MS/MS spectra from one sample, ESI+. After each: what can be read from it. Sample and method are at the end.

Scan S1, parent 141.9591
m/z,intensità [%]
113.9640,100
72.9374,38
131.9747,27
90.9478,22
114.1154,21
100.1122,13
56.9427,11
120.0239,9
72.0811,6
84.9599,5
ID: Reads as inorganic or metal-containing ion. Estimated probability 0.80. RT 42 s.

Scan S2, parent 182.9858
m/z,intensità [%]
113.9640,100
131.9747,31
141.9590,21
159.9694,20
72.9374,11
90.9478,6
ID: Reads as inorganic or metal-containing ion. Estimated probability 0.80. RT 40 s.

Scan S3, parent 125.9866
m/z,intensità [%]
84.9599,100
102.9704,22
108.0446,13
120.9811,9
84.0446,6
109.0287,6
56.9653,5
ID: Probably not a sample metabolite as such: calcium adduct ion, CaC3H4NO2+. Estimated probability 0.65. RT 36 s.

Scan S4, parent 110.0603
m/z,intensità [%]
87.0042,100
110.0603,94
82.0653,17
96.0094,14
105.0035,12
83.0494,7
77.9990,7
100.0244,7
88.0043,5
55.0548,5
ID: Best ion formula, uncertain: C6H8NO+. This scan alone may not settle the call. Much of the strong signal is not assigned to this ion. RT 49 s.

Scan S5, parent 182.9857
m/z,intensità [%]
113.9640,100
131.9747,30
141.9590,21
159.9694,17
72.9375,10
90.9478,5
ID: Reads as inorganic or metal-containing ion. Estimated probability 0.80. RT 51 s.

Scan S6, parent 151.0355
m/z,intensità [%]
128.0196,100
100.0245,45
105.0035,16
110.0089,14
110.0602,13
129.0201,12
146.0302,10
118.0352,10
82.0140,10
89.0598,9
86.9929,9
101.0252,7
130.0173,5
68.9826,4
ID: Probably not a sample metabolite as such: magnesium adduct ion, MgC5H7N2O2+. Estimated probability 0.79. RT 48 s.

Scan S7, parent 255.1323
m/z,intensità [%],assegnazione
255.1322,100,C10H20N2NaO4+ (precursor)
142.0478,51,C4H9NNaO3+
84.0809,33,C5H10N+
237.1599,31,
126.0554,27,C6H8NO2+
86.0966,22,C5H12N+
210.1133,19,
211.1060,17,C8H16N2NaO3+
89.0599,13,C4H9O2+
87.0443,13,C4H7O2+
237.1231,13,
70.0655,12,C4H8N+
238.1635,10,
72.0812,10,C4H10N+
130.0868,10,C6H12NO2+
120.0812,10,C8H10N+
85.0649,9,C5H9O+
129.1024,9,C6H13N2O+
239.1490,7,
192.0664,7,
238.0710,7,
84.0445,7,C4H6NO+
133.0862,7,C6H13O3+
109.0763,6,C6H9N2+
191.1183,6,
136.0762,6,C8H10NO+
196.0977,5,C10H14NO3+
95.0857,5,C7H11+
130.0505,5,C5H8NO3+
239.1386,4,
67.0546,4,C5H7+
237.1485,4,
213.9239,4,
114.0551,4,C5H8NO2+
137.0797,4,
163.1234,4,C10H15N2+
ID: Best ion formula, uncertain: C10H20N2NaO4+. Estimated probability 0.55. RT 33 s.

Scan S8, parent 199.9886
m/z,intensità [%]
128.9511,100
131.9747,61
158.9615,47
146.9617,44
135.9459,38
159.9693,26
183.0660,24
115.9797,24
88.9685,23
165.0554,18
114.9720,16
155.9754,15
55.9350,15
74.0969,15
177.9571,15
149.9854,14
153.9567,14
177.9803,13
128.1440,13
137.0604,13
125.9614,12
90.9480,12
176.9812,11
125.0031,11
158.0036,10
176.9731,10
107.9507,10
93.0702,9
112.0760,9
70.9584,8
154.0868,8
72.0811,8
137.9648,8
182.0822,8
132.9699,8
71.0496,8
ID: Reads as inorganic or metal-containing ion. Estimated probability 0.80. RT 52 s.

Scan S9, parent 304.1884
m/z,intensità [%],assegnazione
159.1130,100,C7H15N2O2+
72.0811,29,C4H10N+
187.1082,27,C8H15N2O3+
86.0966,14,C5H12N+
245.1285,13,
114.0919,9,C6H12NO+
160.1161,9,
145.0975,8,C6H13N2O2+
84.0810,8,C5H10N+
87.0555,7,C3H7N2O+
90.9767,7,
118.0866,6,C5H12NO2+
60.0449,5,C2H6NO+
120.0813,4,C8H10N+
74.0604,4,C3H8NO+
175.1192,4,
ID: [M+H]+ of C13H25N3O5; a weak lead is Ser-Val-Val, CC(C)C(NC(=O)C(NC(=O)C(N)CO)C(C)C)C(=O)O or something close to it. Estimated probability 0.63. RT 50 s.
Possible structures for C13H25N3O5 [M+H]+ (probability): Ser-Val-Val, CC(C)C(NC(=O)C(NC(=O)C(N)CO)C(C)C)C(=O)O (0.63) | other (0.37)

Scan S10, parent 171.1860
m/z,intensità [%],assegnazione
100.1122,100,C6H14N+
148.9773,47,
142.1469,34,
130.9669,34,
149.9408,15,
72.0812,12,C4H10N+
86.0966,12,C5H12N+
107.9506,12,
89.0710,11,
89.9400,10,
125.9613,8,
171.1858,7,C10H23N2+ (precursor)
72.0448,7,
113.1076,7,C6H13N2+
131.9301,7,
101.1157,6,
150.0146,6,
84.0810,6,C5H10N+
128.1437,6,C8H18N+
127.0870,6,
149.9617,6,
83.0858,5,C6H11+
154.0865,4,
81.0702,4,C6H9+
111.0808,4,
109.1015,4,
111.0444,4,
88.9528,4,
109.0650,4,
126.0918,4,
ID: C10H23N2+; most likely C10H22N2 as [M+H]+. No structure assigned. Estimated probability 0.78. RT 40 s.

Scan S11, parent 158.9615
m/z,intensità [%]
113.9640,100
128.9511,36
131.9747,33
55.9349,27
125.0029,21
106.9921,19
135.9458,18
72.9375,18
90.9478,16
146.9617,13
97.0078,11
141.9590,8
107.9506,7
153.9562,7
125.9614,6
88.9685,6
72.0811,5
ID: Reads as inorganic or metal-containing ion. Estimated probability 0.80. RT 49 s.

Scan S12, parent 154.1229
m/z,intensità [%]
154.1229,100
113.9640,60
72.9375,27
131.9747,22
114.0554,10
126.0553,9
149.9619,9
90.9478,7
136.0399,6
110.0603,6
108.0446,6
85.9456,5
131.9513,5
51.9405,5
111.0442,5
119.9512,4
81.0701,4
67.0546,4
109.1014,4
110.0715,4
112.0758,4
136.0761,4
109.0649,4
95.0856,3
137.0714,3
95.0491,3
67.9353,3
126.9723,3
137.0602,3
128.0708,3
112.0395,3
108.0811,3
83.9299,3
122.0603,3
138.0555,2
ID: Best ion formula, uncertain: C9H16NO+. This scan alone may not settle the call. RT 51 s.

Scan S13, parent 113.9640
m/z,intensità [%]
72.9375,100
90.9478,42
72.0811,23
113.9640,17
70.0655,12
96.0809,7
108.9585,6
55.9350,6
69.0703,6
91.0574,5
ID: Probably not a sample metabolite as such: iron adduct ion, FeC2H4NO+. Estimated probability 0.97. RT 36 s.

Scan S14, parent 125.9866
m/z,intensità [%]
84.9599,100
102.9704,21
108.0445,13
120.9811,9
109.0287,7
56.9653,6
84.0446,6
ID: Probably not a sample metabolite as such: calcium adduct ion, CaC3H4NO2+. Estimated probability 0.65. RT 47 s.

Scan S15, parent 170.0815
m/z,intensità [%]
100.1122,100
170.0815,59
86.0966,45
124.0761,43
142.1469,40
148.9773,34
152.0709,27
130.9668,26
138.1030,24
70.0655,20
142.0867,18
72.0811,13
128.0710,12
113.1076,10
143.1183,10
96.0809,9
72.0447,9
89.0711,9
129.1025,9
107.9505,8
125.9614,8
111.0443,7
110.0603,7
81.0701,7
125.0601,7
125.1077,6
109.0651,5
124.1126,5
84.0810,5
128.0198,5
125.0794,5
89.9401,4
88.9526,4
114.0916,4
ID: Best ion formula, uncertain: C8H12NO3+. RT 37 s.

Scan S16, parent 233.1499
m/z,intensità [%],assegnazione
74.0604,100,C3H8NO+
132.1023,35,C6H14NO2+
187.1446,27,C9H19N2O2+
86.0966,25,C5H12N+
233.1498,15,C10H21N2O4+ (precursor)
56.0500,9,C3H6N+
215.1393,6,C10H19N2O3+
101.0711,6,C4H9N2O+
ID: C10H21N2O4+; most likely C10H20N2O4 as [M+H]+. No structure assigned. Estimated probability 0.99. RT 32 s.
Possible structures for C10H20N2O4 [M+H]+ (probability): Threonylleucine, CC(C)CC(NC(=O)C(N)C(C)O)C(=O)O (0.30) | Thr-Ile, CCC(C)C(NC(=O)C(N)C(C)O)C(=O)O (0.10) | other (0.60)

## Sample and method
Organism or sample type: Homo sapiens
Mass spectrometer: Q Exactive
Preparation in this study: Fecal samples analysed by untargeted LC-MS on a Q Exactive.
Material: feces
Clinical group: inflammatory bowel disease
Title: IBD Stool Samples Metabolomics
Keywords: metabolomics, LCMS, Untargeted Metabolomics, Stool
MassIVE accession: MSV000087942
